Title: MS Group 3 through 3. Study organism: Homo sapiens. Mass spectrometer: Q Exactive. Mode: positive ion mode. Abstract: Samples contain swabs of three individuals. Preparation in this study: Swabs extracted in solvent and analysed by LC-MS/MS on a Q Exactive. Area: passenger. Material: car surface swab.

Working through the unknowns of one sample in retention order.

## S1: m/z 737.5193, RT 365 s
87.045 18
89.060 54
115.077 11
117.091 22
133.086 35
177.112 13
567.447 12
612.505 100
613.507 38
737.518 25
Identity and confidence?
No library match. No confident formula. Fragments with one fitting formula: 117.091 C6H13O2+, 89.060 C4H9O2+, 87.045 C4H7O2+.

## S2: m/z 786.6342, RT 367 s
85.102 36 C6H13+
87.045 21 C4H7O2+
89.060 100
97.102 9 C7H13+
115.076 10 C6H11O2+
117.091 20 C6H13O2+
131.107 13 C7H15O2+
133.086 16
177.112 14
257.247 27 C16H33O2+
Annotation?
Tentatively CCCCCCCCCCCCCCOCC(C)OCC(C)OCC(C)OCC(C)OCC(C)OCCOCCOCCOCCOCCOCCO or a related isomer (C41H84O12, [M+NH4]+). Estimated probability 0.51.
Candidates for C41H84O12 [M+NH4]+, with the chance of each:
  12% CCCCCCCCCCCCCCOCC(C)OCC(C)OCC(C)OCC(C)OCC(C)OCCOCCOCCOCCOCCOCCO
  88% not listed

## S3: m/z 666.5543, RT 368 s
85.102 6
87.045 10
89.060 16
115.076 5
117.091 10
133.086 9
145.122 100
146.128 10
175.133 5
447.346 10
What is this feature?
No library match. No confident formula. Fragments with one fitting formula: 145.122 C8H17O2+, 117.091 C6H13O2+, 115.076 C6H11O2+, 89.060 C4H9O2+, 87.045 C4H7O2+, 85.102 C6H13+.
